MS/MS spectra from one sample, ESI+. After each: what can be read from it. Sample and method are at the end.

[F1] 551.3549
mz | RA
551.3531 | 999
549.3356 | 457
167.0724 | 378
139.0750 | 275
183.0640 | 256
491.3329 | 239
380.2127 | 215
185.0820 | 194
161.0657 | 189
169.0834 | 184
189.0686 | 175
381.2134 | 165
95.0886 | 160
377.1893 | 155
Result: Best ion formula, uncertain: C29H52NaO8+. A better scan would help confirm this. RT 9.5 min.

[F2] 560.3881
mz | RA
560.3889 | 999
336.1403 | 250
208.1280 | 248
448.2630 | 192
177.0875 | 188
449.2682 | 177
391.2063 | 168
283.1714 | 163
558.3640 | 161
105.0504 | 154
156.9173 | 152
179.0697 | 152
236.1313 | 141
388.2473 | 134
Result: Best ion formula, uncertain: C31H55NNaO6+. A better scan would help confirm this. RT 9.6 min.

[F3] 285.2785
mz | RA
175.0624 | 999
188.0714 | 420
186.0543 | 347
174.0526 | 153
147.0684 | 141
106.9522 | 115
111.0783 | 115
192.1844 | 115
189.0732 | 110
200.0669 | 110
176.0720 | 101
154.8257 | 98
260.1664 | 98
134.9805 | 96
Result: Best ion formula, uncertain: C18H37O2+. Much of the strong signal is not assigned to this ion. RT 9.7 min.

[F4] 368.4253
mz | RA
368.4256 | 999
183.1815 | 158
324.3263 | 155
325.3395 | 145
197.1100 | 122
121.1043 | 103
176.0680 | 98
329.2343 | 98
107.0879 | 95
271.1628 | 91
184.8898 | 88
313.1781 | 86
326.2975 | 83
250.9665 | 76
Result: Best ion formula, uncertain: C25H54N+. A better scan would help confirm this. RT 9.7 min.

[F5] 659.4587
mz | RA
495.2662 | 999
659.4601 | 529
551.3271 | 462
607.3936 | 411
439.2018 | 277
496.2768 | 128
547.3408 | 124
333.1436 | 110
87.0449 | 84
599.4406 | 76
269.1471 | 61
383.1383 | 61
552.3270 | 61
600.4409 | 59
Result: The ion is C36H64N2NaO7+. A better scan would help confirm this. Much of the strong signal is not assigned to this ion. RT 9.8 min.

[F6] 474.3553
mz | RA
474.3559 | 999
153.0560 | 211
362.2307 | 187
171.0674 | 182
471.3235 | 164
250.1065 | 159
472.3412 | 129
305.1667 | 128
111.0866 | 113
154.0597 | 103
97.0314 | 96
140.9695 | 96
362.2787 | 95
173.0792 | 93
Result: Best ion formula, uncertain: C29H48NO4+. A better scan would help confirm this. RT 9.8 min.

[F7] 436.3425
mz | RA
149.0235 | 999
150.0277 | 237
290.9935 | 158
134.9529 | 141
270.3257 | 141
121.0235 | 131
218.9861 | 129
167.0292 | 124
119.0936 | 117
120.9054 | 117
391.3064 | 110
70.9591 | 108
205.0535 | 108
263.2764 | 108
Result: Best ion formula, uncertain: C26H46NO4+. RT 9.8 min.

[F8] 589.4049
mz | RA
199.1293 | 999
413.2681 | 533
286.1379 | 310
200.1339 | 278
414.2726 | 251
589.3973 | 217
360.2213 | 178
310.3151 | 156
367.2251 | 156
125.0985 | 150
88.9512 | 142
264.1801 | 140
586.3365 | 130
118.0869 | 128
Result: By mass alone: 118.0869 C5H12NO2+. RT 9.9 min.

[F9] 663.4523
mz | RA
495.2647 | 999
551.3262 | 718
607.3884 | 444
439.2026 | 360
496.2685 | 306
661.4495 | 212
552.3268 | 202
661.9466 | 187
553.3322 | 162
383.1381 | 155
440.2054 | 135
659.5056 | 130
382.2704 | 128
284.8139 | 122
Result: Tentatively Tris(2,4-di-tert-butylphenyl)phosphate, CC(C)(C)c1ccc(OP(=O)(Oc2ccc(C(C)(C)C)cc2C(C)(C)C)Oc2ccc(C(C)(C)C)cc2C(C)(C)C)c(C(C)(C)C)c1 (C42H63O4P, [M+H]+). Likely class: Organic phosphoric acids and derivatives. RT 10.0 min.
Peak assignments: 383.1381 C22H24O4P+; 439.2026 C26H32O4P+; 495.2647 C30H40O4P+; 551.3262 C34H48O4P+; 607.3884 C38H56O4P+ (loss of C4H8)
Candidates for C42H63O4P [M+H]+, with the chance of each: Tris(2,4-di-tert-butylphenyl)phosphate, CC(C)(C)c1ccc(OP(=O)(Oc2ccc(C(C)(C)C)cc2C(C)(C)C)Oc2ccc(C(C)(C)C)cc2C(C)(C)C)c(C(C)(C)C)c1: 0.60; CC(C)(C)c1cc(OP(=O)(Oc2ccc(C(C)(C)C)cc2C(C)(C)C)Oc2ccc(C(C)(C)C)cc2C(C)(C)C)cc(C(C)(C)C)c1: 0.07; not listed: 0.33

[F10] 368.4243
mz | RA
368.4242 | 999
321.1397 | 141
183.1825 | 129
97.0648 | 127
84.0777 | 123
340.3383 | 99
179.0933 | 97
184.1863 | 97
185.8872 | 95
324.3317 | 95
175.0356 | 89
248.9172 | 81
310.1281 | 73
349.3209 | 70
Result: Best ion formula, uncertain: C25H54N+. A better scan would help confirm this. RT 10.1 min.

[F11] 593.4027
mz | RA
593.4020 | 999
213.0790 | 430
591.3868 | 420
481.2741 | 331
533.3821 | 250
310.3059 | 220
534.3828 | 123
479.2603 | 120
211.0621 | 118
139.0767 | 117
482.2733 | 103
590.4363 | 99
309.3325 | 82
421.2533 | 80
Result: Best ion formula, uncertain: C32H58NaO8+. A better scan would help confirm this. RT 10.2 min.

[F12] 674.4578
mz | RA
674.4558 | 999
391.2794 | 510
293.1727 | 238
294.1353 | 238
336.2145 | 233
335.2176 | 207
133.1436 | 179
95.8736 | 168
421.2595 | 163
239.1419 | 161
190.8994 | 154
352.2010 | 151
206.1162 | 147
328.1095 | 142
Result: By mass alone: 133.1436 C5H17N4+. RT 10.2 min.

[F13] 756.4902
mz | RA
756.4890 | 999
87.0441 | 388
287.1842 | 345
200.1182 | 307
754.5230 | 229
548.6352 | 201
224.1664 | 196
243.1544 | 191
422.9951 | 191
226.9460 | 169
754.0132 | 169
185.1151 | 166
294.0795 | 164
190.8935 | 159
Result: Best ion formula, uncertain: C40H70NO12+. RT 10.2 min.
Peak assignments: 87.0441 C4H7O2+; 185.1151 C10H17O3+; 287.1842 C15H27O5+; 294.0795 C10H16NO9+; 756.4890 precursor

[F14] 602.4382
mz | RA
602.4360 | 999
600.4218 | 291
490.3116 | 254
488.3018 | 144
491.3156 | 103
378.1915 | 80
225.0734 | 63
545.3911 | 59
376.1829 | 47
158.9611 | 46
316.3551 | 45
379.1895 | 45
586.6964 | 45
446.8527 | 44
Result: Best ion formula, uncertain: C34H61NNaO6+. A better scan would help confirm this. RT 10.4 min.

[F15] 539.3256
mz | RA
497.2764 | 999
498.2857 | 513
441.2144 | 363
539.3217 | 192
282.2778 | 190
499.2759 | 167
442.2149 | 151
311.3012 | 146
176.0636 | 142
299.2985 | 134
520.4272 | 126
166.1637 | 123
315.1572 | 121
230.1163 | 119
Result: The ion is C31H49NaO4P+. Another ion of the same compound would help confirm this. RT 10.4 min.

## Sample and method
Organism listed for the study: Homo sapiens
Instrument: maXis
Preparation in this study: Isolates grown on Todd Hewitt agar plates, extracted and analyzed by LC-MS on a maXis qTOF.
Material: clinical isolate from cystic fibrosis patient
Medium: Todd Hewitt agar
Dataset: CF Strains Todd Hewitt Agar
MassIVE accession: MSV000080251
